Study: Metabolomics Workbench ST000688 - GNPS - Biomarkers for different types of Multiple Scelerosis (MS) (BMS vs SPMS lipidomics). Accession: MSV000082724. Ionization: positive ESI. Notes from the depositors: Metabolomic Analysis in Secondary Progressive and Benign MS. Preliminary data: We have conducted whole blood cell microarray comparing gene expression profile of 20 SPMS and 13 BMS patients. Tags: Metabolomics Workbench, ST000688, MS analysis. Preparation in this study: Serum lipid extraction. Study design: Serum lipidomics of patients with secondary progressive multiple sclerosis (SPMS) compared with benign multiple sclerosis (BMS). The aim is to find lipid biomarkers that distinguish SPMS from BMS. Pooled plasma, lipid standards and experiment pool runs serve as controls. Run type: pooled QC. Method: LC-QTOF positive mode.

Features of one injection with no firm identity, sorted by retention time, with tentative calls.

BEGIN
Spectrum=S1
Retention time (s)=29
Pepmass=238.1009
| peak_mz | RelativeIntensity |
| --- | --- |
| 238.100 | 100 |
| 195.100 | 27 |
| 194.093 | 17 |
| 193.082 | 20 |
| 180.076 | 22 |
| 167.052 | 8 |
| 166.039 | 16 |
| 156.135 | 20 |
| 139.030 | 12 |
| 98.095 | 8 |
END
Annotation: Ion formula C13H17ClNO+; adduct and structure open. A better scan would help confirm this. Some main peaks are unassigned, so the spectrum may be mixed.

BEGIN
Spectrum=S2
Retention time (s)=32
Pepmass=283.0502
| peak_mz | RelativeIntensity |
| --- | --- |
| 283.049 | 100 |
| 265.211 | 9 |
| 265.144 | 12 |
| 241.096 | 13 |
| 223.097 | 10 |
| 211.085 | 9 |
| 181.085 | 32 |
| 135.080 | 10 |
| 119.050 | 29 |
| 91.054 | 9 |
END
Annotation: By mass alone: 91.054 C7H7+. Often a marker: 91.054 (benzyl or tropylium); isomers are possible.

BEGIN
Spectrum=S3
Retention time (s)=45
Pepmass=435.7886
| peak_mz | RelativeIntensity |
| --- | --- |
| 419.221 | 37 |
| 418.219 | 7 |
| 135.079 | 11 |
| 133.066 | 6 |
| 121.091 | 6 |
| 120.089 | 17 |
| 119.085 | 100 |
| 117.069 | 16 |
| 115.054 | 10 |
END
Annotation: By mass alone: 119.085 C9H11+, 115.054 C9H7+.

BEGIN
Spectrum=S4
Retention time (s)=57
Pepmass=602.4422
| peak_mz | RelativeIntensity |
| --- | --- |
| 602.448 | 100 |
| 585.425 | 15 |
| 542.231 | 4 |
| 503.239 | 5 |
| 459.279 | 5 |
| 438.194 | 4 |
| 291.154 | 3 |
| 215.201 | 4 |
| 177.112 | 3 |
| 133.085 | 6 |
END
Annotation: Ion formula probably C29H64NO11+.

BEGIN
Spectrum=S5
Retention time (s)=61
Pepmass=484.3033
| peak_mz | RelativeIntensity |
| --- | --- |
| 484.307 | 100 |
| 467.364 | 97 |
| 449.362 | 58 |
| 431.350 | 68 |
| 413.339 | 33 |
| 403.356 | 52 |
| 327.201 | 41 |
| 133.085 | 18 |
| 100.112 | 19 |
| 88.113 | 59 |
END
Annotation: By mass alone: 100.112 C6H14N+, 88.113 C5H14N+.

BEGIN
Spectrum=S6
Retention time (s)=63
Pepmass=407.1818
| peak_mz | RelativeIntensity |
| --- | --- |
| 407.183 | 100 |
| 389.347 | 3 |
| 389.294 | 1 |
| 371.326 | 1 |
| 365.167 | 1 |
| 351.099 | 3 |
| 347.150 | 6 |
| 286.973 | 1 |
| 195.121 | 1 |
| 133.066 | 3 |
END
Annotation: Ion formula probably C23H28NaO5+. This ion alone may not settle the call.

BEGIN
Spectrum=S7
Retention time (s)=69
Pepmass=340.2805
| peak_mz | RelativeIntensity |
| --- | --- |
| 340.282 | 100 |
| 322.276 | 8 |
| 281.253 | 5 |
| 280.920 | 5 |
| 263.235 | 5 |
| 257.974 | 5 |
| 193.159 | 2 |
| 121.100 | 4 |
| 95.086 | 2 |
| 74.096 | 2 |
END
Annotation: By mass alone: 95.086 C7H11+, 74.096 C4H12N+.

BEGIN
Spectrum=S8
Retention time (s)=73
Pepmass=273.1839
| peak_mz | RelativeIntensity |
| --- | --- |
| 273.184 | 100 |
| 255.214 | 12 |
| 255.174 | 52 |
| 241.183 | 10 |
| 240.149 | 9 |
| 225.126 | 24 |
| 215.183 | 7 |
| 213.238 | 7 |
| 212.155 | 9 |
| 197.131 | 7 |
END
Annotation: [M+H]+ of C18H24O2; a weak lead is Galaxolidone, CC1COC(=O)c2cc3c(cc21)C(C)(C)C(C)C3(C)C or something close to it.
Peak assignments: 273.184 = C18H25O2+ (precursor); 255.174 = C18H23O+ (loss of H2O); 225.126 = C16H17O+ (loss of C2H8O); 197.131 = C15H17+ (loss of C3H8O2)
Ranked candidates for C18H24O2 [M+H]+: Galaxolidone, CC1COC(=O)c2cc3c(cc21)C(C)(C)C(C)C3(C)C, p=0.47; not listed, p=0.53

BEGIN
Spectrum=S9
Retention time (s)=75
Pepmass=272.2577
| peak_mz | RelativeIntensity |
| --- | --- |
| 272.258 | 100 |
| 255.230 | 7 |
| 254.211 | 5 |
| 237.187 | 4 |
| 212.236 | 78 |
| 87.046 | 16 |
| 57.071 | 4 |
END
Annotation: Ion formula probably C16H34NO2+. This spectrum alone may not be enough to confirm it.
Peak assignments: 272.258 = C16H34NO2+ (precursor); 255.230 = C16H31O2+ (loss of NH3); 212.236 = C14H30N+ (loss of C2H4O2); 57.071 = C4H9+

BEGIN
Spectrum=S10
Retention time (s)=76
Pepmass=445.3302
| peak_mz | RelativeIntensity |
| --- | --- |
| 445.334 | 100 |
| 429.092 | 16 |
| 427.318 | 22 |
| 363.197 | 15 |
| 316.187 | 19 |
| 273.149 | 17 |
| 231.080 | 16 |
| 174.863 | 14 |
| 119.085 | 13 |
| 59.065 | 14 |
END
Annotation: Mass differences fit H2O to 427.318. By mass alone: 119.085 C9H11+. Ranked ion formulas (unconfirmed): C23H45N2O6+ 0.09.

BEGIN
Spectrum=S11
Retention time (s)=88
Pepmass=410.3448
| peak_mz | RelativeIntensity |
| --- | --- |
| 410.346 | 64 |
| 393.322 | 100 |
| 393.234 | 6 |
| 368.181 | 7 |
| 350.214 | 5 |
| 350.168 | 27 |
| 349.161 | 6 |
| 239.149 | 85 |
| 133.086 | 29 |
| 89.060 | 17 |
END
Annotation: [M+NH4]+ of C21H44O6; a weak lead is 2-[2-[2-[2-(2-undecoxyethoxy)ethoxy]ethoxy]ethoxy]ethanol, CCCCCCCCCCCOCCOCCOCCOCCOCCO or something close to it. Likely class: Organooxygen compounds.
Peak assignments: 410.346 = C21H48NO6+ (precursor); 393.322 = C21H45O6+ (loss of NH3); 239.149 = C10H23O6+ (loss of C11H25N)
Ranked candidates for C21H44O6 [M+NH4]+: 2-[2-[2-[2-(2-undecoxyethoxy)ethoxy]ethoxy]ethoxy]ethanol, CCCCCCCCCCCOCCOCCOCCOCCOCCO, p=0.54; CCCCCCCCCC(C)OCCOCCOCCOCCOCCO, p=0.06; CCCCCCCC(C)CCOCCOCCOCCOCCOCCO, p=0.05; CCCCCCCCC(C)COCCOCCOCCOCCOCCO, p=0.05; not listed, p=0.30

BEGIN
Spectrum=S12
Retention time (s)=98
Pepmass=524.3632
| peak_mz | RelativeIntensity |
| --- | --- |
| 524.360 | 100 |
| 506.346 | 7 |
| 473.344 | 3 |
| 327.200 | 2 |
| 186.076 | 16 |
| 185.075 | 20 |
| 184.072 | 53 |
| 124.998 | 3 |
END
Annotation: Ion formula probably C26H53NO7P+. What was isolated is the M+2 isotope of that ion.

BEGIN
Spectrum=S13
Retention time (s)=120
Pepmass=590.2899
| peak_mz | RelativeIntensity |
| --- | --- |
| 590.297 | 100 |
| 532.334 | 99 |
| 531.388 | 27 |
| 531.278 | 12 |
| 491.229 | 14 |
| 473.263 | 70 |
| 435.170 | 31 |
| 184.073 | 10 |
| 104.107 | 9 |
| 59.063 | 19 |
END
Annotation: By mass alone: 104.107 C5H14NO+.

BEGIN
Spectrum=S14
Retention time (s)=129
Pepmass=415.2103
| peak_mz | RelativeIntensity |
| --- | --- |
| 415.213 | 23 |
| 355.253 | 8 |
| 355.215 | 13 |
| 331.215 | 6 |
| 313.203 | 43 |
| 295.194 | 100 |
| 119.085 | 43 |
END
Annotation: Not annotated.

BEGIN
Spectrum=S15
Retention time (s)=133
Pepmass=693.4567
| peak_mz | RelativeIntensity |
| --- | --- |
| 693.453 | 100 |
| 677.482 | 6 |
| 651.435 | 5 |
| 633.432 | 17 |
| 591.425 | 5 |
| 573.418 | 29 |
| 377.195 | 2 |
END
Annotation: Ion formula probably C34H70KO11+. This ion alone may not settle the call.

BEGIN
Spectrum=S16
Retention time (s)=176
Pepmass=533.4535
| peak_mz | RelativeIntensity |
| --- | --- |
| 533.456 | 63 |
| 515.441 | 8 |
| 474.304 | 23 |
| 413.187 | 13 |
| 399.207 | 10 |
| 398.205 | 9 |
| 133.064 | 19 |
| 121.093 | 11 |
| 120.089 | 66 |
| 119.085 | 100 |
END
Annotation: By mass alone: 119.085 C9H11+. Ranked ion formulas (unconfirmed): C29H61N2O6+ 0.25.

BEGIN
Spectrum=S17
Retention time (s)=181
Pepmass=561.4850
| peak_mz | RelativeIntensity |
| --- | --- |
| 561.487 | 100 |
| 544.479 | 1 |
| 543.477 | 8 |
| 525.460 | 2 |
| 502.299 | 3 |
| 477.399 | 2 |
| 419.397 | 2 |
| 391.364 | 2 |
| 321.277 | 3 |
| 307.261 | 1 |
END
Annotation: Mass differences fit 2 H2O to 525.460.

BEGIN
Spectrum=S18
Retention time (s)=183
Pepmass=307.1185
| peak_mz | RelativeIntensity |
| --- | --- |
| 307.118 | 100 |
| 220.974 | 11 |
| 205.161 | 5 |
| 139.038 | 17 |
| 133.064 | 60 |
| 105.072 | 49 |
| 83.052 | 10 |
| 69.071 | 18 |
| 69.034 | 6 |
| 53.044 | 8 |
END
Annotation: Ion formula probably C16H19O6+.
Peak assignments: 307.118 = C16H19O6+ (precursor); 139.038 = C7H7O3+ (loss of C9H12O3); 133.064 = C9H9O+ (loss of C7H10O5); 69.071 = C5H9+; 69.034 = C4H5O+

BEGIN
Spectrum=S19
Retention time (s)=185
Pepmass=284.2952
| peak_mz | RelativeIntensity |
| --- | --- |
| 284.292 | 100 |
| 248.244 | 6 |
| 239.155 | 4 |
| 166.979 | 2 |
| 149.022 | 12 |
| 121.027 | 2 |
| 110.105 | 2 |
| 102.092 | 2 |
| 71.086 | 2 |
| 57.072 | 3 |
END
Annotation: C18H38NO+; most likely C18H37NO as [M+H]+. No structure assigned.

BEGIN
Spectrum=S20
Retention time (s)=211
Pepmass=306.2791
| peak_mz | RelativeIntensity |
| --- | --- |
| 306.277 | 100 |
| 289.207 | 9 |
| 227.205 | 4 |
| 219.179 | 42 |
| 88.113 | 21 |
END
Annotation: C20H36NO+; most likely C20H35NO as [M+H]+. No structure assigned.

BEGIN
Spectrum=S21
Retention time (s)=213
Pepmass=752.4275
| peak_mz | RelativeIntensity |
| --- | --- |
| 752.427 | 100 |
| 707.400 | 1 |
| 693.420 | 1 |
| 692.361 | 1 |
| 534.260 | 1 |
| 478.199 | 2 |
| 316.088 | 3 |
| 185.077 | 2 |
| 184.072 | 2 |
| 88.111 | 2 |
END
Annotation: Mass differences fit CH3NO to 707.400. By mass alone: 88.111 C5H14N+.

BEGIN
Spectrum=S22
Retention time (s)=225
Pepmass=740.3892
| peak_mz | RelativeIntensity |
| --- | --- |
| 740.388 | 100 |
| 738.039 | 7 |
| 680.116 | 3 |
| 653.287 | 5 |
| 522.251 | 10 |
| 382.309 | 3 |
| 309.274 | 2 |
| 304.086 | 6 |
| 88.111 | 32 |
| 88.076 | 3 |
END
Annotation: By mass alone: 88.111 C5H14N+, 88.076 C4H10NO+.

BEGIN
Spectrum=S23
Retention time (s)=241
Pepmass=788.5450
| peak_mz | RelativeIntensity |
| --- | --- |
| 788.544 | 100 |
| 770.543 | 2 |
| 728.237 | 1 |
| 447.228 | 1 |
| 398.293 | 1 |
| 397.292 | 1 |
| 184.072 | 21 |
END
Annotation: Ion formula probably C42H79NO10P+.
Peak assignments: 788.544 = C42H79NO10P+ (precursor); 397.292 = C23H41O5+; 184.072 = C5H15NO4P+

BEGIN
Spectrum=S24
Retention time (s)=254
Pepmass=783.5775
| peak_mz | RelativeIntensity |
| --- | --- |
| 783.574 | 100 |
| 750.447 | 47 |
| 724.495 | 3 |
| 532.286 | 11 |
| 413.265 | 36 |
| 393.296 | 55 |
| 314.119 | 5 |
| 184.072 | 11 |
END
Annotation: C46H80NaO8+; most likely C46H80O8 as [M+Na]+. No structure assigned.

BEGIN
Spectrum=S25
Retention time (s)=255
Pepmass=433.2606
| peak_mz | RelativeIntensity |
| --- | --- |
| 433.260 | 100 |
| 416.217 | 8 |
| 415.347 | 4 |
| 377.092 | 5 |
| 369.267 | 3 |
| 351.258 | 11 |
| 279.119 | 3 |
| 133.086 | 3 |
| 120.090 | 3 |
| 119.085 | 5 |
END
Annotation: No confident match or formula.

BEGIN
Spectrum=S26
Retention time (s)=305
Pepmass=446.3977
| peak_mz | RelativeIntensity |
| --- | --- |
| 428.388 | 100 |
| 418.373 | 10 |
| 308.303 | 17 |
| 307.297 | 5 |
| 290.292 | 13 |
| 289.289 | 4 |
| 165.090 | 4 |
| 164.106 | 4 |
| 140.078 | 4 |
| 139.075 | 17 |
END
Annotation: Ranked ion formulas (unconfirmed): C29H52NO2+ 0.89. The first would be C29H51NO2 as [M+H]+. Under C29H52NO2+: main product ions: 428.388 C29H50NO+, 307.297 C21H39O+, 289.289 C21H37+, 165.090 C10H13O2+, 164.106 C10H14NO+, 139.075 C8H11O2+.

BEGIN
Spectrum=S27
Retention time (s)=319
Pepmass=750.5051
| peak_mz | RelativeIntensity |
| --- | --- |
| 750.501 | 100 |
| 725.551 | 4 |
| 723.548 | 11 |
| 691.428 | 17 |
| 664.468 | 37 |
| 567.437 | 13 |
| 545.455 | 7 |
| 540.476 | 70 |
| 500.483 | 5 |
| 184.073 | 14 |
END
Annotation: Probably PC 32:3, C40H74NO8P, as [M+Na]+.
Peak assignments: 750.501 = C40H74NNaO8P+ (precursor); 691.428 = C37H65NaO8P+ (loss of C3H9N)

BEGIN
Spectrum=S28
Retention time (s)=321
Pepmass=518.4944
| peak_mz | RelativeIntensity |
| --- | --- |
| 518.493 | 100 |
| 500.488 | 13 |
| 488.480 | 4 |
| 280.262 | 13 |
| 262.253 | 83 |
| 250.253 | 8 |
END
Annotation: Tentatively the lipid Cer 34:2;O2 (C34H65NO3, [M+H-H2O]+).
Peak assignments: 518.493 = C34H64NO2+ (precursor); 488.480 = C33H62NO+ (loss of CH2O); 280.262 = C18H34NO+; 262.253 = C18H32N+; 250.253 = C17H32N+

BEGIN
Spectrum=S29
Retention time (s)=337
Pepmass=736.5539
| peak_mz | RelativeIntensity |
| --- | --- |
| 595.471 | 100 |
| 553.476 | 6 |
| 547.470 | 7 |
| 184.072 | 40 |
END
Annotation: Ranked ion formulas (unconfirmed): C39H79NO9P+ 0.16.

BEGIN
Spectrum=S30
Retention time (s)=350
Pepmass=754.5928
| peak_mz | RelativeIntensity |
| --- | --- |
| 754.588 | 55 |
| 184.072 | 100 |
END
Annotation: Tentatively the lipid SM 38:4;O2 (C43H81N2O6P, [M+H]+). What was isolated is the M+1 isotope of that ion.
